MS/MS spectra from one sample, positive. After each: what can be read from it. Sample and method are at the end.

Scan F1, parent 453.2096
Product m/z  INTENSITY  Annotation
123.0417  999  C5H8NaO2+
137.0575  294  C6H10NaO2+
181.0839  221  C8H14NaO3+
193.0836  428  C9H14NaO3+
195.0999  202  C9H16NaO3+
209.0786  592  C9H14NaO4+
237.1097  442  C11H18NaO4+
251.1258  192  C12H20NaO4+
267.1202  391  C12H20NaO5+ (C9H14O4 lost)
295.1516  331  C14H24NaO5+ (C7H10O4 lost)
What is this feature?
C21H34NaO9+; most likely C21H34O9 as [M+Na]+. No structure assigned. (p = 0.75). RT 12.2 min.

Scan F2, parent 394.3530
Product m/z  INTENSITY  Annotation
85.1014  245  C6H13+
89.0598  999
95.0856  148  C7H11+
97.0651  175  C6H9O+
117.0547  127  C5H9O3+
133.0860  534
195.1227  985  C8H19O5+ (C13H29N lost)
263.2365  162  C18H31O+ (C3H17NO4 lost)
280.2631  179  C18H34NO+ (C3H14O4 lost)
377.3265  310  C21H45O5+ (NH3 lost)
What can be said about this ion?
C21H48NO5+; most likely C21H44O5 as [M+NH4]+. No structure assigned. A better scan would help confirm this. (p = 0.88). RT 11.0 min.
Candidates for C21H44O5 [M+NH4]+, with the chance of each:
2-[2-[2-(2-tridecoxyethoxy)ethoxy]ethoxy]ethanol, CCCCCCCCCCCCCOCCOCCOCCOCCO (17%)
other (83%)

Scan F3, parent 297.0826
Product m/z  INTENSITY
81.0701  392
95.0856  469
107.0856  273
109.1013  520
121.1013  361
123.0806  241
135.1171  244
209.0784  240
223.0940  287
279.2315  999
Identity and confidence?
Fragments with one fitting formula: 95.0856 C7H11+, 81.0701 C6H9+. No formula scored well. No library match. RT 10.5 min.

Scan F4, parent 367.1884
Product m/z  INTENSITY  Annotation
75.0443  56  C3H7O2+
121.0624  46  C6H10NaO+
123.0417  218  C5H8NaO2+
123.0803  35
137.0574  155  C6H10NaO2+
179.0682  91  C8H12NaO3+ (C13H16O lost)
193.0840  46  C9H14NaO3+ (C12H14O lost)
237.1097  192  C11H18NaO4+ (C10H10 lost)
309.1672  37
367.1876  999  precursor
Identity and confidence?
C21H28NaO4+; most likely C21H28O4 as [M+Na]+. No structure assigned. (p = 0.85). RT 10.5 min.

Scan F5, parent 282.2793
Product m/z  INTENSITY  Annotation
81.0701  331  C6H9+
83.0857  553  C6H11+ (C12H25NO lost)
95.0855  391  C7H11+ (C11H25NO lost)
97.1012  607  C7H13+ (C11H23NO lost)
111.1168  303  C8H15+ (C10H21NO lost)
121.1011  291  C9H13+ (C9H23NO lost)
135.1168  364  C10H15+ (C8H21NO lost)
247.2422  444  C18H31+ (H2O + NH3 lost)
265.2527  380  C18H33O+ (NH3 lost)
282.2792  999  precursor
Identity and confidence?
A weak lead: FA 18:1 amide, C18H35NO, [M+H]+. (p = 0.64). RT 11.2 min.

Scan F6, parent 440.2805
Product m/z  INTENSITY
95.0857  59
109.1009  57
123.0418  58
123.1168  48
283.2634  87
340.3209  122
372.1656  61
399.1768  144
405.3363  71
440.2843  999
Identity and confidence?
Fragments with one fitting formula: 123.1168 C9H15+, 109.1009 C8H13+, 95.0857 C7H11+. No formula scored well. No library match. RT 10.8 min.

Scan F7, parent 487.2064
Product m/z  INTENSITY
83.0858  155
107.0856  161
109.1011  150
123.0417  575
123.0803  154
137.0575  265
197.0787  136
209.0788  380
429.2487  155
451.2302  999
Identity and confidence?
Precursor loses HCl to 451.2302. Fragments with one fitting formula: 109.1011 C8H13+, 107.0856 C8H11+, 83.0858 C6H11+. No formula scored well. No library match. RT 10.5 min.

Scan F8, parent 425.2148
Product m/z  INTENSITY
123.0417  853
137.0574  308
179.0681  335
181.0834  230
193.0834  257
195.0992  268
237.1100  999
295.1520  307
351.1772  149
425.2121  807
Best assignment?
Ranked ion formulas (unconfirmed): C20H34NaO8+ 0.27. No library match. RT 13.0 min.

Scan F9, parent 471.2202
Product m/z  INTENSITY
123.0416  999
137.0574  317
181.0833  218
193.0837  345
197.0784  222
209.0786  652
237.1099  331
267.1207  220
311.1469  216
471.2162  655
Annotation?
Ranked ion formulas (unconfirmed): C21H36NaO10+ 0.35. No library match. RT 12.2 min.

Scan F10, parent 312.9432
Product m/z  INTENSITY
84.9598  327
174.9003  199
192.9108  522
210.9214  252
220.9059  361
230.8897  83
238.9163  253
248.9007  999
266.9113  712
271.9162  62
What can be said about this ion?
Likely inorganic or metal-containing ion. (p = 0.80). RT 13.2 min.

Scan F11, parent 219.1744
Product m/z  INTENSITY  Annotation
82.9451  204
90.9768  54
119.0854  34  C9H11+ (C6H12O lost)
121.1012  32  C9H13+ (C6H10O lost)
133.1016  40  C10H13+ (C5H10O lost)
159.1175  63  C12H15+ (C3H8O lost)
175.1482  40  C13H19+ (C2H4O lost)
177.1274  42  C12H17O+ (C3H6 lost)
203.1430  112  C14H19O+ (CH4 lost)
219.1745  999  precursor
What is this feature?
C15H23O+; most likely C15H22O as [M+H]+. No structure assigned. (p = 0.71). RT 10.6 min.

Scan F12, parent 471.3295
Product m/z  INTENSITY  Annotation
123.0417  251  C5H8NaO2+
181.0834  70  C8H14NaO3+
193.0844  77
197.0776  53  C8H14NaO4+
209.0786  151
237.1107  72
251.1243  55
267.1198  61
283.1137  56
471.3274  999  precursor
Annotation?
C24H48NaO7+; most likely C24H48O7 as [M+Na]+. No structure assigned. (p = 0.71). RT 11.1 min.

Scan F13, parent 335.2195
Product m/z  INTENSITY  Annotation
95.0855  30  C7H11+
97.0650  30  C6H9O+
109.0645  20  C7H9O+
109.1012  34  C8H13+
123.0800  44
267.1196  21
277.1414  60  C14H22NaO4+ (C4H10 lost)
277.1775  31  C15H26NaO3+ (C3H6O lost)
317.2097  41  C18H30NaO3+ (H2O lost)
335.2198  999  precursor
Which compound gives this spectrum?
Best ion formula, uncertain: C18H32NaO4+. (p = 0.59). RT 10.5 min.

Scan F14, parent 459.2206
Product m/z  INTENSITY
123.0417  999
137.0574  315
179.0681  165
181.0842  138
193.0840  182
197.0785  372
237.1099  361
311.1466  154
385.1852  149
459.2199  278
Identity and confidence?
Likely magnesium adduct ion: MgC16H38N3O8Cl+. (p = 0.57). RT 11.2 min.

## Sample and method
Source given for the study: environmental samples
Instrument: Q Exactive
Study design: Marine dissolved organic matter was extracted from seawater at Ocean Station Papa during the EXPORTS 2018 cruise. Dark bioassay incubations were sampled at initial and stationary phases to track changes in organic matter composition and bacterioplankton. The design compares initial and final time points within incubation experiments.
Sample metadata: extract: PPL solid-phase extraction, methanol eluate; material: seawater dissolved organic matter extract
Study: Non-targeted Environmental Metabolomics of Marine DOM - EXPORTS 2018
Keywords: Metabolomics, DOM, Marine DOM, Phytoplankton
